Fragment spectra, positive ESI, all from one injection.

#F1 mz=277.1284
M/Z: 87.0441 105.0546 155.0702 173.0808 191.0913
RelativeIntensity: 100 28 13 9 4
assignment: [C4H7O2+] [C4H9O3+] [C8H11O3+] [C8H13O4+] [C8H15O5+]
Interpretation: Tentatively 3R-[3R-(3R-Hydroxybutyryloxy)-butyryloxy)buteric acid, CC(O)CC(=O)OC(C)CC(=O)OC(C)CC(=O)O (C12H20O7, [M+H]+). Confidence 0.54. It comes off at 5.0 min.
Structure candidates for C12H20O7 [M+H]+, most likely first: 3R-[3R-(3R-Hydroxybutyryloxy)-butyryloxy)buteric acid, CC(O)CC(=O)OC(C)CC(=O)OC(C)CC(=O)O 0.54 | other 0.46

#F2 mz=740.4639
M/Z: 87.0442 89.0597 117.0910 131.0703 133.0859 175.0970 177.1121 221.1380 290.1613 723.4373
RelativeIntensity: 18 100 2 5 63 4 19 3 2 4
assignment: [C4H7O2+] [C4H9O2+ (*CCOCCO)] - [C6H11O3+] [C6H13O3+ (*CCOCCOCCO)] - [C8H17O4+ (*CCOCCOCCOCCO)] - - -
Interpretation: [M+NH4]+ of C32H66O17, probably HO-PEG16-OH, OCCOCCOCCOCCOCCOCCOCCOCCOCCOCCOCCOCCOCCOCCOCCOCCO. Confidence 0.84. It comes off at 5.0 min.
Structure candidates for C32H66O17 [M+NH4]+, most likely first: HO-PEG16-OH, OCCOCCOCCOCCOCCOCCOCCOCCOCCOCCOCCOCCOCCOCCOCCOCCO 0.84 | other 0.16

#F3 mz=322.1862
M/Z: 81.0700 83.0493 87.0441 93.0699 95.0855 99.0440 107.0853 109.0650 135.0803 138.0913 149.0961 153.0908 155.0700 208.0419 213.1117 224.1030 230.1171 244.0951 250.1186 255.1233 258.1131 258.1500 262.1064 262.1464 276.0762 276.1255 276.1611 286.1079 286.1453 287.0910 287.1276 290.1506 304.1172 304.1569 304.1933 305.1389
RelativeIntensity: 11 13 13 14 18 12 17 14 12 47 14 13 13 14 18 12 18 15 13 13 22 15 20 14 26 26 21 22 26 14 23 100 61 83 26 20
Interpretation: Best ion formula, uncertain: C14H28NO7+. This spectrum alone may not be enough to confirm it. It comes off at 5.0 min.

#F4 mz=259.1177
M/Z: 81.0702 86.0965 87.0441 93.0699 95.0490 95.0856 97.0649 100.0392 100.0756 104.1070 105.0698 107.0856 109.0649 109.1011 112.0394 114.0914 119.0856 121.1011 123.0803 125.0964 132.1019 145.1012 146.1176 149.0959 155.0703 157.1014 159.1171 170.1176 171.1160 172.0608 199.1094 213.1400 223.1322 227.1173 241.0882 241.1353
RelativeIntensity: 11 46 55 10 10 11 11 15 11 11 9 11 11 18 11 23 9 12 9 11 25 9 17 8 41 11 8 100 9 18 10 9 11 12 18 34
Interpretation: Mass differences fit C6H10O5 to 97.0649. Low-mass fragments fit 155.0703 C8H11O3+, 149.0959 C10H13O+, 125.0964 C8H13O+, 123.0803 C8H11O+, 119.0856 C9H11+, 114.0914 C6H12NO+, 112.0394 C5H6NO2+, 109.1011 C8H13+, 109.0649 C7H9O+, 107.0856 C8H11+, 105.0698 C8H9+, 104.1070 C5H14NO+, 100.0756 C5H10NO+, 100.0392 C4H6NO2+, 97.0649 C6H9O+, 95.0856 C7H11+, 95.0490 C6H7O+, 93.0699 C7H9+, 87.0441 C4H7O2+, 86.0965 C5H12N+, 81.0702 C6H9+. Often a marker: 86.0965 (leucine or isoleucine immonium); isomers are possible. It comes off at 5.0 min.

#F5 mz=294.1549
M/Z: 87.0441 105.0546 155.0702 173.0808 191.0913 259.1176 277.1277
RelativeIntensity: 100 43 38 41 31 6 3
assignment: [C4H7O2+] [C4H9O3+] [C8H11O3+] [C8H13O4+] [C8H15O5+] [C12H19O6+] -
Interpretation: Tentatively 3R-[3R-(3R-Hydroxybutyryloxy)-butyryloxy)buteric acid, CC(O)CC(=O)OC(C)CC(=O)OC(C)CC(=O)O (C12H20O7, [M+NH4]+). Likely class: Carboxylic acids and derivatives. Confidence 0.70. It comes off at 5.0 min.
Structure candidates for C12H20O7 [M+NH4]+, most likely first: 3R-[3R-(3R-Hydroxybutyryloxy)-butyryloxy)buteric acid, CC(O)CC(=O)OC(C)CC(=O)OC(C)CC(=O)O 0.70 | other 0.30

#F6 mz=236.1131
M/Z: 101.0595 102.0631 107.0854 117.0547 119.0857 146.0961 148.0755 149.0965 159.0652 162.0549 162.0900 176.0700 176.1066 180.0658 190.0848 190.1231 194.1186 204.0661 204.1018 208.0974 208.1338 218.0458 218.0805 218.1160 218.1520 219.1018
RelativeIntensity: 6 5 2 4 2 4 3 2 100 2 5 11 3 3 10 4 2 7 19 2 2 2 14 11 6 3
assignment: [C5H9O2+] - - - - - - - [C7H11O4+] - - - - - - - - - - - - - - - - -
Interpretation: [M+NH4]+ of C9H14O6, probably triacetin, CC(=O)OCC(COC(C)=O)OC(C)=O. Confidence 0.76. It comes off at 5.0 min.
Structure candidates for C9H14O6 [M+NH4]+, most likely first: triacetin, CC(=O)OCC(COC(C)=O)OC(C)=O 0.76 | 1,1-diacetyloxypropan-2-yl acetate, CC(=O)OC(C)C(OC(C)=O)OC(C)=O 0.04 | other 0.20

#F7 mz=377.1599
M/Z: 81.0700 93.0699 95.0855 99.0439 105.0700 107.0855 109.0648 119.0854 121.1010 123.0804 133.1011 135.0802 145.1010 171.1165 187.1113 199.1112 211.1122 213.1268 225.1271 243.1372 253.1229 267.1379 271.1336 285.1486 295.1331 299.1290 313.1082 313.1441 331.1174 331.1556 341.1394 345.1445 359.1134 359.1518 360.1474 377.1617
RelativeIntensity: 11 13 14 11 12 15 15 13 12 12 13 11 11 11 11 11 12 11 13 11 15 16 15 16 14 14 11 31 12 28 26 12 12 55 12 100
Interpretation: Mass differences fit 2 H2O to 341.1394, C2H6O to 331.1174, CH2O2 + H2O to 313.1441. Low-mass fragments fit 171.1165 C13H15+, 145.1010 C11H13+, 135.0802 C9H11O+, 133.1011 C10H13+, 123.0804 C8H11O+, 119.0854 C9H11+, 109.0648 C7H9O+, 107.0855 C8H11+, 105.0700 C8H9+, 99.0439 C5H7O2+, 95.0855 C7H11+, 93.0699 C7H9+, 81.0700 C6H9+. It comes off at 5.1 min.

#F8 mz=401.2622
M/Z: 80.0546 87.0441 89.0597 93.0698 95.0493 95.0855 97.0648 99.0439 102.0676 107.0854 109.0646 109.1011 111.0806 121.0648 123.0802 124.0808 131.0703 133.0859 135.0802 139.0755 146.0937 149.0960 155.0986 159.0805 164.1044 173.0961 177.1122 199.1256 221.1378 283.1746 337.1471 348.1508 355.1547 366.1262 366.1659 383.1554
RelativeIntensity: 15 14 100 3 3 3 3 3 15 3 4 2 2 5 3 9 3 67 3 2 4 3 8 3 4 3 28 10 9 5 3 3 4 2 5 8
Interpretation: Low-mass fragments fit 133.0859 C6H13O3+, 89.0597 C4H9O2+, 87.0441 C4H7O2+. Often a marker: 133.0859 (polyethylene glycol unit), 89.0597 (polyethylene glycol unit); isomers are possible. It comes off at 5.1 min.

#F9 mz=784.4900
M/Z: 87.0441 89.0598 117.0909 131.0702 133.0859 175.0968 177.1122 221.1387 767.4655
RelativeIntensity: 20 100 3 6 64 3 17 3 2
assignment: [C4H7O2+] [C4H9O2+ (*CCOCCO)] - [C6H11O3+] [C6H13O3+ (*CCOCCOCCO)] - [C8H17O4+ (*CCOCCOCCOCCO)] - -
Interpretation: [M+NH4]+ of C34H70O18, probably HO-PEG17-OH, OCCOCCOCCOCCOCCOCCOCCOCCOCCOCCOCCOCCOCCOCCOCCOCCOCCO. Confidence 0.87. It comes off at 5.1 min.
Structure candidates for C34H70O18 [M+NH4]+, most likely first: HO-PEG17-OH, OCCOCCOCCOCCOCCOCCOCCOCCOCCOCCOCCOCCOCCOCCOCCOCCOCCO 0.87 | other 0.13

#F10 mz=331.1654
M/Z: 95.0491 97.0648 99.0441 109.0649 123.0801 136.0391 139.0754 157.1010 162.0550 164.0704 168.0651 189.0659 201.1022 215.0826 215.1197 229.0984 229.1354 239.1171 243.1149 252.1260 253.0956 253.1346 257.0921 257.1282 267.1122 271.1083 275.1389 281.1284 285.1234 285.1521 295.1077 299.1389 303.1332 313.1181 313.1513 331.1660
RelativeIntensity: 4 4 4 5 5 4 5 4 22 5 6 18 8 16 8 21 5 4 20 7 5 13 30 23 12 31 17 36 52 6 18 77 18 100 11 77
assignment: [C6H7O+] [C6H9O+] [C5H7O2+] [C7H9O+] [C8H11O+] [C7H6NO2+] [C8H11O2+] [C12H13+] [C9H8NO2+] [C9H10NO2+] [C8H10NO3+] [C10H9N2O2+] [C12H13N2O+] - - - - [C15H15N2O+] - - - - [C14H13N2O3+] [C15H17N2O2+] [C16H15N2O2+] [C15H15N2O3+] [C15H19N2O3+] [C17H17N2O2+] [C16H17N2O3+] - - [C17H19N2O3+] [C16H19N2O4+] - - [C18H23N2O4+ precursor]
Interpretation: Ion C18H23N2O4+, likely [M+H]+ of C18H22N2O4; structure open. Confidence 0.75. It comes off at 5.1 min.

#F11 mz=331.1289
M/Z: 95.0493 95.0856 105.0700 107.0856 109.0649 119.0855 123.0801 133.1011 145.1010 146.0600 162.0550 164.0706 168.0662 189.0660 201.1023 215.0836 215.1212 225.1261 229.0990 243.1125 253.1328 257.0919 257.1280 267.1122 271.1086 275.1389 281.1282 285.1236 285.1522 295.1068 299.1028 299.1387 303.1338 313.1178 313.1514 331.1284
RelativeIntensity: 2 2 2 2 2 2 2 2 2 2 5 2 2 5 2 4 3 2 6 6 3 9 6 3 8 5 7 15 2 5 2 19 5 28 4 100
assignment: [C6H7O+] [C7H11+] [C8H9+] [C8H11+] [C7H9O+] [C9H11+] [C8H11O+] [C10H13+] [C11H13+] [C9H8NO+] [C9H8NO2+] [C9H10NO2+] [C8H10NO3+] [C10H9N2O2+] [C12H13N2O+] - - - - [C14H15N2O2+] [C16H17N2O+] [C14H13N2O3+] [C15H17N2O2+] [C16H15N2O2+] [C15H15N2O3+] [C15H19N2O3+] - [C16H17N2O3+] - [C17H15N2O3+] [C16H15N2O4+] - [C16H19N2O4+] [C17H17N2O4+] - [C17H19N2O5+ precursor]
Interpretation: Composition C17H19N2O5+; not identified further. A better scan would help confirm this. Confidence 0.97. It comes off at 5.1 min.

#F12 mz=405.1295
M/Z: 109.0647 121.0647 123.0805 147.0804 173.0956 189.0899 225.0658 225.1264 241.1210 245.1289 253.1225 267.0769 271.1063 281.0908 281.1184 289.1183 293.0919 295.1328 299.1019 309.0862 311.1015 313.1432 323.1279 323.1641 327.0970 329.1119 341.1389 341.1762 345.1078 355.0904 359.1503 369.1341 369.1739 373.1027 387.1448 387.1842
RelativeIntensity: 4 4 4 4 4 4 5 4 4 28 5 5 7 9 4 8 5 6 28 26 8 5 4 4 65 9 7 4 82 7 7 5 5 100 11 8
assignment: [C7H9O+] - [C8H11O+] - [C12H13O+] - [C13H9N2O2+] - - [C14H17N2O2+] [C17H17O2+] [C15H11N2O3+] - - - [C15H17N2O4+] [C17H13N2O3+] - [C16H15N2O4+] [C17H13N2O4+] - - - - [C17H15N2O5+] - - - [C17H17N2O6+] - - - - [C18H17N2O7+] - -
Interpretation: Ion C19H21N2O8+, likely [M+H]+ of C19H20N2O8; structure open. A better scan would help confirm this. Confidence 0.80. It comes off at 5.1 min.

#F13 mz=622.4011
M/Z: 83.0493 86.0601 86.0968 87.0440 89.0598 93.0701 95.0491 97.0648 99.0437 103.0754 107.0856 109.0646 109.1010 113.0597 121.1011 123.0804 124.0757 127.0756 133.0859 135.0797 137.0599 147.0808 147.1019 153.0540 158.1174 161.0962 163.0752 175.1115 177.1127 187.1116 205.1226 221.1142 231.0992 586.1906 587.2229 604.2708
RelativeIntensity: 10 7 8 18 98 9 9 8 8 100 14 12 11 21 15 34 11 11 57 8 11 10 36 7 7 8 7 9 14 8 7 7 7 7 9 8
assignment: [C5H7O+] - - [C4H7O2+] [C4H9O2+] [C7H9+] [C6H7O+] [C6H9O+] [C5H7O2+] [C5H11O2+] [C8H11+] [C7H9O+] [C8H13+] [C6H9O2+] - [C8H11O+] - [C7H11O2+] [C6H13O3+] [C9H11O+] [C8H9O2+] [C10H11O+] [C7H15O3+] [C8H9O3+] [C8H16NO2+] [C11H13O+] [C10H11O2+] [C12H15O+] [C8H17O4+] [C13H15O+] [C13H17O2+] - - - - -
Interpretation: Tentatively COCCOCCOCCOCCOCCOCCOCCOCCOCCOCCOCCOCCOCCO (C27H56O14, [M+NH4]+). Confidence 0.58. It comes off at 5.2 min.
Structure candidates for C27H56O14 [M+NH4]+, most likely first: COCCOCCOCCOCCOCCOCCOCCOCCOCCOCCOCCOCCOCCO 0.58 | other 0.42

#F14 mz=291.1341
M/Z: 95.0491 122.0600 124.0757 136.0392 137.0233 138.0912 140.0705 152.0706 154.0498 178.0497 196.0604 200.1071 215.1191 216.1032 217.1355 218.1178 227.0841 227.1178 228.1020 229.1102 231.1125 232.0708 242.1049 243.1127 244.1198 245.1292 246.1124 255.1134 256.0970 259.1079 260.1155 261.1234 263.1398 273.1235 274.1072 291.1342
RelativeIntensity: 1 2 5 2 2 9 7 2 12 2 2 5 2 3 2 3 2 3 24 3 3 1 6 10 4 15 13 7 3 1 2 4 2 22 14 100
assignment: [C6H7O+] [C7H8NO+] [C7H10NO+] [C7H6NO2+] [C7H5O3+] [C8H12NO+] [C7H10NO2+] [C8H10NO2+] [C7H8NO3+] [C9H8NO3+] [C9H10NO4+] [C13H14NO+] - - - [C13H16NO2+] - [C14H15N2O+] [C14H14NO2+] [C14H15NO2+•] [C13H15N2O2+] - [C14H14N2O2+•] [C14H15N2O2+] [C14H16N2O2+•] [C14H17N2O2+] [C14H16NO3+] [C15H15N2O2+] [C15H14NO3+] [C14H15N2O3+] - [C14H17N2O3+] [C14H19N2O3+] [C15H17N2O3+] [C15H16NO4+] [C15H19N2O4+ precursor]
Interpretation: Ion C15H19N2O4+, likely [M+H]+ of C15H18N2O4; structure open. Confidence 0.81. It comes off at 5.2 min.

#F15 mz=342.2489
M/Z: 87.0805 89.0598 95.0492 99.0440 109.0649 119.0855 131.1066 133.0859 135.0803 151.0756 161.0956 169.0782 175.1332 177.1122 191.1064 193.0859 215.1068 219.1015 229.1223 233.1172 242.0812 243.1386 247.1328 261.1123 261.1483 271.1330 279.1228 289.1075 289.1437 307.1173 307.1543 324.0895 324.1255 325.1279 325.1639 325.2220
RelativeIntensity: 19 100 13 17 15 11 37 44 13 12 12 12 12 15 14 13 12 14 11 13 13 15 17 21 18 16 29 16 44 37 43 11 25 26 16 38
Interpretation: Composition C15H36NO7+; not identified further. A better scan would help confirm this. It comes off at 5.2 min.

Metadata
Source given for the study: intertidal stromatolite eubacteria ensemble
MS platform: Q Exactive
Run details: setting: stromatolite barrage pool; site: S3; extract: methanol (100%); method: C18 reverse phase, positive ESI, Q Exactive; material: pool water (dissolved organic matter)
Dataset: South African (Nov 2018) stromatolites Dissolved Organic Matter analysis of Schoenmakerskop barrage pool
